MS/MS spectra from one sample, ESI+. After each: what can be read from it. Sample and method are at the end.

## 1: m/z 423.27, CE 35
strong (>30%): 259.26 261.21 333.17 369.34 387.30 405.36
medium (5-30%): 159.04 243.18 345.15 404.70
Tentative composition C24H39O6+. This spectrum alone may not be enough to confirm it. RT = 86.5 min

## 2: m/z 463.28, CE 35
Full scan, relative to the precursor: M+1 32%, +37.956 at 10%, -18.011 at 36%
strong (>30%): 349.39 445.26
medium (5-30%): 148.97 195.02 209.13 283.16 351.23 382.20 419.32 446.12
Tentative composition C23H44O7P+. This spectrum alone may not be enough to confirm it. RT = 97.0 min

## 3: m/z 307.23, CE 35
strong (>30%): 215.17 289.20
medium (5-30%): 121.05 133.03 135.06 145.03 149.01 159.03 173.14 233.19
Tentative composition C19H31O3+. This spectrum alone may not be enough to confirm it. RT = 83.2 min

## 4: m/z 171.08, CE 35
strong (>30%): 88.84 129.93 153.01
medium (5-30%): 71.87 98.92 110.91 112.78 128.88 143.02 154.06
Tentative composition C7H11N2O3+. This spectrum alone may not be enough to confirm it. RT = 69.8 min

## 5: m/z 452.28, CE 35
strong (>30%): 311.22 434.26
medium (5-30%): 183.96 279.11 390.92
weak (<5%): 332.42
Tentative composition C21H43NO7P+. This spectrum alone may not be enough to confirm it. RT = 76.6 min

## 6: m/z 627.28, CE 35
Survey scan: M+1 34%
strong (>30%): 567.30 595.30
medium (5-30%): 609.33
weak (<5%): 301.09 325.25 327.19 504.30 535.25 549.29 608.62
Tentative composition C35H39N4O7+. This spectrum alone may not be enough to confirm it. RT = 86.8 min

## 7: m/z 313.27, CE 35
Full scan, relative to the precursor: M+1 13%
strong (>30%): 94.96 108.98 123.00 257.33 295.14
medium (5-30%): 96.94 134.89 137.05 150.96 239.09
Tentative composition C19H37O3+. This spectrum alone may not be enough to confirm it. RT = 79.5 min

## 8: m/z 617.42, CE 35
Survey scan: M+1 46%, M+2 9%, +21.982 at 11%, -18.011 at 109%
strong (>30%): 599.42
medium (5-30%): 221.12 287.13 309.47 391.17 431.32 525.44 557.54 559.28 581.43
Tentative composition C40H57O5+. This spectrum alone may not be enough to confirm it. RT = 103.3 min

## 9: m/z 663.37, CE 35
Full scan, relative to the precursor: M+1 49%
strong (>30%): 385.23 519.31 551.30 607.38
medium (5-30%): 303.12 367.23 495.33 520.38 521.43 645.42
Tentative composition C32H51N6O9+. This spectrum alone may not be enough to confirm it. Estimated probability 0.79. RT = 91.8 min

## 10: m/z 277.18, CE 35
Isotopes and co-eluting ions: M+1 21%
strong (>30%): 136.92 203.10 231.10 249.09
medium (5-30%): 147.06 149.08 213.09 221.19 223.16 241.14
Tentative composition C17H25O3+. This spectrum alone may not be enough to confirm it. RT = 82.5 min

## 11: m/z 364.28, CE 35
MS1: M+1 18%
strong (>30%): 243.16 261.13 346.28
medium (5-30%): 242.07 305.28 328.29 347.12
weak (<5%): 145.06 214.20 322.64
Tentative composition C22H38NO3+. This spectrum alone may not be enough to confirm it. RT = 92.3 min

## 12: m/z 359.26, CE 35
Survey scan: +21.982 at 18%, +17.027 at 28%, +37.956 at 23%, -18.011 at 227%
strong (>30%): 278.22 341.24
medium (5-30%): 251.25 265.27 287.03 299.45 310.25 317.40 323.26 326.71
Tentative composition C23H35O3+. This spectrum alone may not be enough to confirm it. RT = 76.0 min

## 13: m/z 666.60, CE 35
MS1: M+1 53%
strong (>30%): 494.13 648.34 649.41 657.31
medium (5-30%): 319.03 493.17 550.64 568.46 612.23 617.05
Tentative composition C41H80NO5+. This spectrum alone may not be enough to confirm it. RT = 89.2 min

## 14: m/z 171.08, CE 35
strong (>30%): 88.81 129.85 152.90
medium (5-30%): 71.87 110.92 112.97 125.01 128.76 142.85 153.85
Tentative composition C7H11N2O3+. This spectrum alone may not be enough to confirm it. RT = 67.0 min

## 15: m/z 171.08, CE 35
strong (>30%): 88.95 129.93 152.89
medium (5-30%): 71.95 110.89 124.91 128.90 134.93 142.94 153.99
Tentative composition C7H11N2O3+. This spectrum alone may not be enough to confirm it. RT = 69.2 min

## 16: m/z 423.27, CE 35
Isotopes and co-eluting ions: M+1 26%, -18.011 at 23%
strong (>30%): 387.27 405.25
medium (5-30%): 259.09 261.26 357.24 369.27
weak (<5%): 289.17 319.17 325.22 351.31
Tentative composition C24H39O6+. This spectrum alone may not be enough to confirm it. RT = 85.5 min

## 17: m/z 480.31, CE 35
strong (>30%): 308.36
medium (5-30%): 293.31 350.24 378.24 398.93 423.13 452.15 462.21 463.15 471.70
Tentative composition C27H46NO4S+. This spectrum alone may not be enough to confirm it. RT = 71.7 min

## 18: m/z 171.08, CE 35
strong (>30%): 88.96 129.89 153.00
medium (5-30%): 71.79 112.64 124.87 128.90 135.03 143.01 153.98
Tentative composition C7H11N2O3+. This spectrum alone may not be enough to confirm it. RT = 70.9 min

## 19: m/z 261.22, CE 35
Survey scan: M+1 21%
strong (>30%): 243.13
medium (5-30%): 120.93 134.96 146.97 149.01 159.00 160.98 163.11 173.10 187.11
Tentative composition C18H29O+. This spectrum alone may not be enough to confirm it. RT = 95.3 min

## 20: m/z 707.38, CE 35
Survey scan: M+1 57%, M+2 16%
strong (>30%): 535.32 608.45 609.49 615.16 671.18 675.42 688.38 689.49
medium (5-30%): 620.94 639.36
Tentative composition C37H51N6O8+. This spectrum alone may not be enough to confirm it. RT = 95.7 min

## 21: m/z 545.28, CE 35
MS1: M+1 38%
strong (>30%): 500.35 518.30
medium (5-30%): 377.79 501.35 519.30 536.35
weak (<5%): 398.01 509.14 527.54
Reads as multiply charged ion. This ion alone may not settle the call. Estimated probability 0.90. RT = 77.9 min

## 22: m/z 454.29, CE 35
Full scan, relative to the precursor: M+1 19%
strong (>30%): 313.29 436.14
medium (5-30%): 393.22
Tentative composition C21H45NO7P+. This spectrum alone may not be enough to confirm it. RT = 86.4 min

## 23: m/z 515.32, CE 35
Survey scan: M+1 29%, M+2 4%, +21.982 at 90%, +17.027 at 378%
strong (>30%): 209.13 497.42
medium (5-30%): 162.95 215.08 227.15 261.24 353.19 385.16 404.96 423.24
Tentative composition C23H43N6O7+. This spectrum alone may not be enough to confirm it. RT = 80.9 min

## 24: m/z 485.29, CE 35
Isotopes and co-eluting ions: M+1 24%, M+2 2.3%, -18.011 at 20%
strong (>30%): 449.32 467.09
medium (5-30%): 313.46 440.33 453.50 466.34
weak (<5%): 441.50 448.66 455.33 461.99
Tentative composition C22H46O9P+. This spectrum alone may not be enough to confirm it. RT = 78.8 min

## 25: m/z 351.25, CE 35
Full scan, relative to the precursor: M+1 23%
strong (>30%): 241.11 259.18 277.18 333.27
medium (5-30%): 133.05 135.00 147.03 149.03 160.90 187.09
Tentative composition C21H35O4+. This spectrum alone may not be enough to confirm it. RT = 83.2 min

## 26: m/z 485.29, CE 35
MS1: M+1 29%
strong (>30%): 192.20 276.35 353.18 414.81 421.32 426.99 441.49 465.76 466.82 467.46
Tentative composition C22H46O9P+. This spectrum alone may not be enough to confirm it. RT = 69.8 min

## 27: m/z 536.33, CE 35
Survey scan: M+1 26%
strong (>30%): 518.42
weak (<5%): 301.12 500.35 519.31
Tentative composition C26H51NO8P+. This spectrum alone may not be enough to confirm it. RT = 66.8 min

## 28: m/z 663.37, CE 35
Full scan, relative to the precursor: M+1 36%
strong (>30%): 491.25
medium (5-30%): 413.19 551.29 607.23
Tentative composition C34H56NaO11+. This spectrum alone may not be enough to confirm it. Estimated probability 0.54. RT = 89.0 min

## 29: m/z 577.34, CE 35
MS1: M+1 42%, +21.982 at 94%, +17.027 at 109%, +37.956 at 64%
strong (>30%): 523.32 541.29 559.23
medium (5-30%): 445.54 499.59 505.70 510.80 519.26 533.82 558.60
Tentative composition C32H49O9+. This spectrum alone may not be enough to confirm it. RT = 66.0 min

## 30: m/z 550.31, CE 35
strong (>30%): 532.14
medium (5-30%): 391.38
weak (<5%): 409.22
Tentative composition C31H45NNaO6+. This spectrum alone may not be enough to confirm it. RT = 67.9 min

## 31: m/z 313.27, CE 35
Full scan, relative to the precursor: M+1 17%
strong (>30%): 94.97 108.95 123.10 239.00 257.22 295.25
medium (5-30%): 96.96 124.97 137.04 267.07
Tentative composition C19H37O3+. This spectrum alone may not be enough to confirm it. RT = 70.7 min

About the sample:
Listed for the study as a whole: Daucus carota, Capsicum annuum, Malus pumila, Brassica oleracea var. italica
MS platform: LTQ-FT (Thermo Fisher Scientific)
Run details: isolate: KDRI2022_SE62_KP002; tissue: stalk and floret; organism: Brassica oleracea var. italica
Title: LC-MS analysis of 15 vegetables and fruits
